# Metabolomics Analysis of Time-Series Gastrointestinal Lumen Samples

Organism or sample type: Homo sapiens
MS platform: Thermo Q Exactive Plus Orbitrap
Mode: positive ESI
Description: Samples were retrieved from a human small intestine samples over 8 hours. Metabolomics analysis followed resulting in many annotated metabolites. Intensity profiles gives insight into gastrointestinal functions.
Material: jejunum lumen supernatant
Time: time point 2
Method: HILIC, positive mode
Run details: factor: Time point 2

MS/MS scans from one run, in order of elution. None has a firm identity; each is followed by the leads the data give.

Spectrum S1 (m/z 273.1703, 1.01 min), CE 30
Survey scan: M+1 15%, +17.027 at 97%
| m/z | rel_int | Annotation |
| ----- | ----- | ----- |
| 255.211 | 8 |  |
| 255.174 | 6 |  |
| 245.227 | 2 |  |
| 217.160 | 2 |  |
| 200.154 | 2 |  |
| 199.148 | 2 |  |
| 171.102 | 100 | C9H15O3+ (C5H10O2 lost) |
| 115.039 | 94 | C5H7O3+ (C9H18O2 lost) |
| 109.102 | 4 |  |
| 85.065 | 4 | C5H9O+ (C9H16O4 lost) |
| 69.034 | 41 | C4H5O+ |
| 57.070 | 6 | C4H9+ |
ID: [M+H]+ of C14H24O5; best candidate, uncertain: dibutyl oxolane-2,5-dicarboxylate, CCCCOC(=O)C1CCC(C(=O)OCCCC)O1.
Possible structures for C14H24O5 [M+H]+ (probability): dibutyl oxolane-2,5-dicarboxylate, CCCCOC(=O)C1CCC(C(=O)OCCCC)O1 0.54; bis(2-methylpropyl) oxolane-2,5-dicarboxylate, CC(C)COC(=O)C1CCC(C(=O)OCC(C)C)O1 0.06; not listed 0.40

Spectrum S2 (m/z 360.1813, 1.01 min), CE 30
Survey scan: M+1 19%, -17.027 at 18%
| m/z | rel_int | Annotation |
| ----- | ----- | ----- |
| 350.825 | 60 |  |
| 163.075 | 100 | C10H11O2+ (C10H15NO3 lost) |
| 149.060 | 94 | C9H9O2+ |
ID: Best ion formula, uncertain: C20H26NO5+.

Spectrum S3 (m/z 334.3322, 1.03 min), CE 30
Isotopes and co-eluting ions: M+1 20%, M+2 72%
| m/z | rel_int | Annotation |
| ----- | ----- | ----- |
| 317.285 | 36 |  |
| 304.192 | 31 |  |
| 280.934 | 15 |  |
| 274.099 | 15 |  |
| 205.258 | 15 |  |
| 151.096 | 71 |  |
| 137.096 | 21 |  |
| 109.102 | 31 | C8H13+ |
| 95.086 | 92 | C7H11+ |
| 90.063 | 24 |  |
| 89.060 | 100 |  |
| 85.101 | 21 | C6H13+ |
| 81.070 | 74 | C6H9+ |
| 72.089 | 24 |  |
| 71.086 | 63 | C5H11+ |
| 67.054 | 22 | C5H7+ |
| 57.070 | 60 | C4H9+ |
| 50.079 | 15 |  |
ID: [M+NH4]+ of C19H40O3; a weak lead is 2-(2-pentadecoxyethoxy)ethanol, CCCCCCCCCCCCCCCOCCOCCO or something close to it. This scan alone may not settle the call.
Possible structures for C19H40O3 [M+NH4]+ (probability): 2-(2-pentadecoxyethoxy)ethanol, CCCCCCCCCCCCCCCOCCOCCO 0.56; not listed 0.44

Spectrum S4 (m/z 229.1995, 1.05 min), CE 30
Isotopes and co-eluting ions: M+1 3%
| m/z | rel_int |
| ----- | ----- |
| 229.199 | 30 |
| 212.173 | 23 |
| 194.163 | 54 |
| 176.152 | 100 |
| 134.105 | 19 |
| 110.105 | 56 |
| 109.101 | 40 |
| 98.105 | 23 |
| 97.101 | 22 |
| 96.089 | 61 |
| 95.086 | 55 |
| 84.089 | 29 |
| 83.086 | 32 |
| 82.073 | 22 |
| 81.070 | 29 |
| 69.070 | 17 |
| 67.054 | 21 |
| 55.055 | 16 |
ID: Ion formula C13H26NO2+; adduct and structure open. The selected precursor is its M+1 isotope peak.

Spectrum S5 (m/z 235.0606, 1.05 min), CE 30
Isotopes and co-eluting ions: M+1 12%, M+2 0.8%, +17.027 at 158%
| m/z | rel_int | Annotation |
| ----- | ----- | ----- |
| 177.055 | 3 |  |
| 109.029 | 100 | C6H5O2+ (C6H6O3 lost) |
| 81.034 | 45 | C5H5O+ (C7H6O4 lost) |
ID: [M+H]+ of C12H10O5; a weak lead is Cirsiumaldehyde, O=Cc1ccc(COCc2ccc(C=O)o2)o1 or something close to it.
Possible structures for C12H10O5 [M+H]+ (probability): Cirsiumaldehyde, O=Cc1ccc(COCc2ccc(C=O)o2)o1 0.28; not listed 0.72

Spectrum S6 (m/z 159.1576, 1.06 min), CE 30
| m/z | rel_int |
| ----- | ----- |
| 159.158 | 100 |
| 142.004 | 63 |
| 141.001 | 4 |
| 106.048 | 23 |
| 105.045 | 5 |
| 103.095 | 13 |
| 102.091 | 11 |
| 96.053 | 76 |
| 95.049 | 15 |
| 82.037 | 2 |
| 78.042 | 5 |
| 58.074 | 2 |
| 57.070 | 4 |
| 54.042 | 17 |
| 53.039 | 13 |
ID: Best ion formula, uncertain: C9H20NO+. The selected precursor is its M+1 isotope peak.

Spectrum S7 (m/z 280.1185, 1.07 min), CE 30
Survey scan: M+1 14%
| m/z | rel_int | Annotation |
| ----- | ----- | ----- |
| 263.236 | 45 |  |
| 245.227 | 32 |  |
| 151.111 | 19 |  |
| 151.097 | 100 |  |
| 123.116 | 28 | C9H15+ (C5H3NO5 lost) |
| 109.101 | 29 | C8H13+ (C6H5NO5 lost) |
| 95.086 | 32 | C7H11+ (C7H7NO5 lost) |
| 89.060 | 98 | C4H9O2+ (C10H9NO3 lost) |
| 88.047 | 22 |  |
| 87.044 | 37 | C4H7O2+ (C10H11NO3 lost) |
| 83.085 | 30 | C6H11+ (C8H7NO5 lost) |
| 81.070 | 47 | C6H9+ (C8H9NO5 lost) |
| 71.086 | 44 | C5H11+ |
| 69.070 | 30 | C5H9+ |
| 67.054 | 32 | C5H7+ |
| 59.049 | 26 | C3H7O+ |
| 57.070 | 23 | C4H9+ |
| 55.055 | 22 | C4H7+ |
ID: Best ion formula, uncertain: C14H18NO5+.

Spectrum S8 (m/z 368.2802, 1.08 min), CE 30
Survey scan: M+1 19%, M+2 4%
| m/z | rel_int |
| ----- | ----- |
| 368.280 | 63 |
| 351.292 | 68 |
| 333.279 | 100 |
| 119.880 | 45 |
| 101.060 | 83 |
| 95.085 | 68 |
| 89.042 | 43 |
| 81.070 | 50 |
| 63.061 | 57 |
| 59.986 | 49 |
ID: Ion formula C21H38NO4+; adduct and structure open. This scan alone may not settle the call.

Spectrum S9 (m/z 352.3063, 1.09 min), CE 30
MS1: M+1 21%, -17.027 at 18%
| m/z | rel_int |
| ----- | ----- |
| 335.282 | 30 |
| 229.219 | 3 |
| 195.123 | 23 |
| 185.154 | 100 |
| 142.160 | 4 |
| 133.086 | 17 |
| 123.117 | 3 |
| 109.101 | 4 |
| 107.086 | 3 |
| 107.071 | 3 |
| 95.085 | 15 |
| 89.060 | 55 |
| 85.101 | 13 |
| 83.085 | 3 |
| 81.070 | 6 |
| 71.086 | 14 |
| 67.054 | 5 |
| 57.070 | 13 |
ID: Fragments with one fitting formula: 133.086 C6H13O3+, 95.085 C7H11+, 89.060 C4H9O2+, 85.101 C6H13+, 81.070 C6H9+, 71.086 C5H11+, 57.070 C4H9+. Commonly read as 133.086 (polyethylene glycol unit), 89.060 (polyethylene glycol unit), though other structures fit. Formula: undetermined. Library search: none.

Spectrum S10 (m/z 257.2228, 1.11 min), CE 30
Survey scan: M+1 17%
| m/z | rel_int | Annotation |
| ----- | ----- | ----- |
| 257.223 | 38 | C14H29N2O2+ precursor |
| 225.197 | 34 | C13H25N2O+ (CH4O lost) |
| 210.186 | 58 | C13H24NO+ (CH5NO lost) |
| 209.178 | 23 |  |
| 208.170 | 100 | C13H22NO+ (CH7NO lost) |
| 180.175 | 76 | C12H22N+ (C2H7NO2 lost) |
| 163.148 | 38 | C12H19+ (C2H10N2O2 lost) |
| 124.112 | 24 | C8H14N+ (C6H15NO2 lost) |
| 121.101 | 30 | C9H13+ (C5H16N2O2 lost) |
| 107.086 | 34 | C8H11+ (C6H18N2O2 lost) |
| 97.101 | 36 | C7H13+ (C7H16N2O2 lost) |
| 95.086 | 38 | C7H11+ (C7H18N2O2 lost) |
| 93.070 | 21 | C7H9+ (C7H20N2O2 lost) |
| 83.086 | 44 | C6H11+ (C8H18N2O2 lost) |
| 81.070 | 52 | C6H9+ (C8H20N2O2 lost) |
| 69.070 | 29 | C5H9+ (C9H20N2O2 lost) |
| 67.055 | 22 | C5H7+ (C9H22N2O2 lost) |
| 55.055 | 26 | C4H7+ |
ID: Best ion formula, uncertain: C14H29N2O2+. The call may need more than this one scan.

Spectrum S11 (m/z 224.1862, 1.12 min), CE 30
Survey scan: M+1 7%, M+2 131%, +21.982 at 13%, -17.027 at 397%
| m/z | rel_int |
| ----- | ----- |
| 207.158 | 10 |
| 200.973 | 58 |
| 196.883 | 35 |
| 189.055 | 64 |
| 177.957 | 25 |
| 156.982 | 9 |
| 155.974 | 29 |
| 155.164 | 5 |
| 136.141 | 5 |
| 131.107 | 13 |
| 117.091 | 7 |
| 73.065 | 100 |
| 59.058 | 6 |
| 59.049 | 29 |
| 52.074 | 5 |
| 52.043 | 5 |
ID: Ion formula C10H26NO4+; adduct and structure open. This scan alone may not settle the call.

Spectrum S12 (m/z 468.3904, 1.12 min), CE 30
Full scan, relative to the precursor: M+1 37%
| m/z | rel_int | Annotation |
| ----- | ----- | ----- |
| 451.365 | 41 | C24H51O7+ (NH3 lost) |
| 329.079 | 8 |  |
| 283.176 | 18 | C12H27O7+ (C12H27N lost) |
| 177.113 | 14 |  |
| 133.086 | 53 |  |
| 89.060 | 100 |  |
| 85.101 | 9 | C6H13+ |
| 71.086 | 38 | C5H11+ |
| 57.070 | 35 | C4H9+ |
ID: [M+NH4]+ of C24H50O7; a weak lead is Hexaethylene glycol monododecyl ether, CCCCCCCCCCCCOCCOCCOCCOCCOCCOCCO or something close to it. Class: Organooxygen compounds.
Possible structures for C24H50O7 [M+NH4]+ (probability): Hexaethylene glycol monododecyl ether, CCCCCCCCCCCCOCCOCCOCCOCCOCCOCCO 0.66; not listed 0.34

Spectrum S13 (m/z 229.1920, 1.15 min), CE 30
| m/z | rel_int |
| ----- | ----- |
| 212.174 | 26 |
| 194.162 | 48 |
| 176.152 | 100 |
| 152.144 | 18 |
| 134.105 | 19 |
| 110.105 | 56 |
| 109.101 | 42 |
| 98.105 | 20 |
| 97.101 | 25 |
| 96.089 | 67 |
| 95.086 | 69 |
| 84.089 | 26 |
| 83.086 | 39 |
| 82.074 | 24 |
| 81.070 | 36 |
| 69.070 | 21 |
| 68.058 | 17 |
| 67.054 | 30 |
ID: Fragments with one fitting formula: 152.144 C10H18N+, 109.101 C8H13+, 97.101 C7H13+, 95.086 C7H11+, 83.086 C6H11+, 81.070 C6H9+, 69.070 C5H9+, 67.054 C5H7+. Formula: undetermined. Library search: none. The spectrum may be mixed.

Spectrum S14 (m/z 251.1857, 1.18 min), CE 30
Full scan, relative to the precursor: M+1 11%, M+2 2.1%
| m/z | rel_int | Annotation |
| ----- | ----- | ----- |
| 251.187 | 3 | C12H27O5+ precursor |
| 117.091 | 17 | C6H13O2+ (C6H14O3 lost) |
| 59.049 | 100 | C3H7O+ (C9H20O4 lost) |
| 57.034 | 7 | C3H5O+ (C9H22O4 lost) |
ID: [M+H]+ of C12H26O5; best candidate, uncertain: Tetrapropylene glycol, CC(O)COC(C)COC(C)COC(C)CO. Class: Organooxygen compounds.
Possible structures for C12H26O5 [M+H]+ (probability): Tetrapropylene glycol, CC(O)COC(C)COC(C)COC(C)CO 0.53; CC(O)COCC(C)OC(C)COCC(C)O 0.07; 1-[2-[2-(2-hydroxypropoxy)propoxy]propoxy]propan-2-ol, CC(O)COCC(C)OCC(C)OCC(C)O 0.06; 3-[3-[3-(3-hydroxypropoxy)propoxy]propoxy]propan-1-ol, OCCCOCCCOCCCOCCCO 0.04; not listed 0.30

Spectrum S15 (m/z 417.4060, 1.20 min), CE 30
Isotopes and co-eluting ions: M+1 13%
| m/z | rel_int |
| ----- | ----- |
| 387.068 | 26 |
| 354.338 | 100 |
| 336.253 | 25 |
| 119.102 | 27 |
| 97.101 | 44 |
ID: Fragments with one fitting formula: 97.101 C7H13+. Ranked ion formulas (unconfirmed): C24H53N2O3+ (52% of fragment height). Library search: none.

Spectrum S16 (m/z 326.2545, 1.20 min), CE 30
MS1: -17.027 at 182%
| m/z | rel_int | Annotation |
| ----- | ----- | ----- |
| 273.119 | 15 |  |
| 117.091 | 18 | C6H13O2+ |
| 59.049 | 100 | C3H7O+ |
ID: Best ion formula, uncertain: C15H36NO6+.
Possible structures for C15H32O6 [M+NH4]+ (probability): PPG (5), CC(O)COC(C)COC(C)COC(C)COC(C)CO 0.15; not listed 0.85

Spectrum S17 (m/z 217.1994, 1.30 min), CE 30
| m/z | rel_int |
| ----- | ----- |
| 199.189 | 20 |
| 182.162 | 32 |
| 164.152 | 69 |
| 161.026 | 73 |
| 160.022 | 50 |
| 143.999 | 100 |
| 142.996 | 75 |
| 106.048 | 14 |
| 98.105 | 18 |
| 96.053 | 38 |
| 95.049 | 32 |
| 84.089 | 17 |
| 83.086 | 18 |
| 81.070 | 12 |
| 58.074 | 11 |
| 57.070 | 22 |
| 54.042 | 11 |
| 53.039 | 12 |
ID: Neutral losses: H2O + NH3 to 182.162. Fragments with one fitting formula: 57.070 C4H9+. Formula: undetermined. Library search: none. The spectrum may be mixed.

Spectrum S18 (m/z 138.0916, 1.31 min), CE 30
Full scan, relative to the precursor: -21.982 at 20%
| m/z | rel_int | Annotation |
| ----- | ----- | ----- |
| 138.092 | 100 | C8H12NO+ precursor |
| 120.081 | 34 | C8H10N+ (H2O lost) |
| 110.060 | 6 | C6H8NO+ (C2H4 lost) |
| 105.785 | 3 |  |
| 89.858 | 4 |  |
| 84.792 | 3 |  |
ID: Likely formula C8H11NO ([M+H]+, ion C8H12NO+).

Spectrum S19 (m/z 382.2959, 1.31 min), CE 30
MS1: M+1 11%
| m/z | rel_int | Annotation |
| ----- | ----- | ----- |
| 382.300 | 26 | C22H40NO4+ precursor |
| 172.134 | 61 | C9H18NO2+ |
| 154.123 | 100 | C9H16NO+ |
| 73.084 | 14 |  |
ID: Best ion formula, uncertain: C22H40NO4+.

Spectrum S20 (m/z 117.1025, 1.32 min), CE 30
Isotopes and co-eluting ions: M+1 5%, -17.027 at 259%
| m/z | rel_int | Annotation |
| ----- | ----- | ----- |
| 117.103 | 3 | C5H13N2O+ precursor |
| 61.040 | 100 |  |
| 57.070 | 11 | C4H9+ (CH4N2O lost) |
ID: Likely formula C5H12N2O ([M+H]+, ion C5H13N2O+).
Possible structures for C5H12N2O [M+H]+ (probability): (1,1-Dimethylethyl)urea, CC(C)(C)NC(N)=O 0.14; N-Butylurea, CCCCNC(N)=O 0.05; butan-2-yl carbamimidate, CCC(C)OC(=N)N 0.04; tert-butyl methanehydrazonate, CC(C)(C)OC=NN 0.03; not listed 0.74

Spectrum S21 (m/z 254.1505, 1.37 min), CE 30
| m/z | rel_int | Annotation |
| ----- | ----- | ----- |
| 209.189 | 29 |  |
| 208.206 | 100 |  |
| 207.048 | 19 |  |
| 191.181 | 22 |  |
| 152.143 | 21 | C10H18N+ (C2H2N2O3 lost) |
| 121.101 | 41 | C9H13+ (C3H7N3O3 lost) |
| 109.101 | 90 | C8H13+ (C4H7N3O3 lost) |
| 107.085 | 19 | C8H11+ (C4H9N3O3 lost) |
| 97.065 | 24 | C6H9O+ (C6H11N3O2 lost) |
| 95.086 | 47 | C7H11+ (C5H9N3O3 lost) |
| 90.065 | 21 |  |
| 83.086 | 28 | C6H11+ (C6H9N3O3 lost) |
| 81.070 | 74 | C6H9+ (C6H11N3O3 lost) |
| 73.042 | 22 |  |
| 71.086 | 23 | C5H11+ (C7H9N3O3 lost) |
| 69.070 | 34 | C5H9+ (C7H11N3O3 lost) |
ID: Best ion formula, uncertain: C12H20N3O3+. Another ion of the same compound would help confirm this.

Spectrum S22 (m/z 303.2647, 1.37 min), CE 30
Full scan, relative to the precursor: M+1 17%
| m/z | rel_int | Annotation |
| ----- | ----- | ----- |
| 285.074 | 3 |  |
| 258.206 | 6 | C14H28NO3+ (C2H7N lost) |
| 257.055 | 3 |  |
| 240.196 | 100 | C14H26NO2+ (C2H9NO lost) |
| 215.128 | 5 |  |
| 77.031 | 2 |  |
ID: Best ion formula, uncertain: C16H35N2O3+. Another ion of the same compound would help confirm this.

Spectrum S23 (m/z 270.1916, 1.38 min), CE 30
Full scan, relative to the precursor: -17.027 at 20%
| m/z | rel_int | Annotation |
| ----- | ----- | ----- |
| 253.164 | 80 |  |
| 206.002 | 13 |  |
| 199.959 | 16 |  |
| 199.941 | 21 |  |
| 147.101 | 15 |  |
| 133.086 | 20 | C6H13O3+ (C5H15NO3 lost) |
| 103.075 | 100 | C5H11O2+ (C6H17NO4 lost) |
| 89.060 | 30 | C4H9O2+ (C7H19NO4 lost) |
| 59.049 | 74 | C3H7O+ |
ID: [M+NH4]+ of C11H24O6, probably 2,5,8,11,14-Pentaoxahexadecan-16-ol, COCCOCCOCCOCCOCCO. Class: Organooxygen compounds.
Possible structures for C11H24O6 [M+NH4]+ (probability): 2,5,8,11,14-Pentaoxahexadecan-16-ol, COCCOCCOCCOCCOCCO 0.89; not listed 0.11

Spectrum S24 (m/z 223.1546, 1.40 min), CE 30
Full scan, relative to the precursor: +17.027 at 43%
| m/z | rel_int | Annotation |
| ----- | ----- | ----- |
| 201.795 | 8 |  |
| 149.024 | 6 |  |
| 103.075 | 27 | C5H11O2+ (C5H12O3 lost) |
| 89.060 | 33 | C4H9O2+ (C6H14O3 lost) |
| 59.050 | 100 | C3H7O+ (C7H16O4 lost) |
ID: Likely Tetraglyme, COCCOCCOCCOCCOC or a close isomer (C10H22O5, [M+H]+). Class: Organooxygen compounds.
Possible structures for C10H22O5 [M+H]+ (probability): Tetraglyme, COCCOCCOCCOCCOC 0.39; CC(O)COC(C)COCCOCCO (in silico) 0.04; not listed 0.57

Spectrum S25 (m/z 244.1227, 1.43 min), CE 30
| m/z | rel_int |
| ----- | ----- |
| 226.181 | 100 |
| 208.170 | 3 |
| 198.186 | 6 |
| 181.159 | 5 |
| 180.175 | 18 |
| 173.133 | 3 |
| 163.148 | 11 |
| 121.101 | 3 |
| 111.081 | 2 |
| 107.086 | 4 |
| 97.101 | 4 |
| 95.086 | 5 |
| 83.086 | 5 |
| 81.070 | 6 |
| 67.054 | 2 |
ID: Fragments with one fitting formula: 83.086 C6H11+, 81.070 C6H9+. Formula: undetermined. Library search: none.
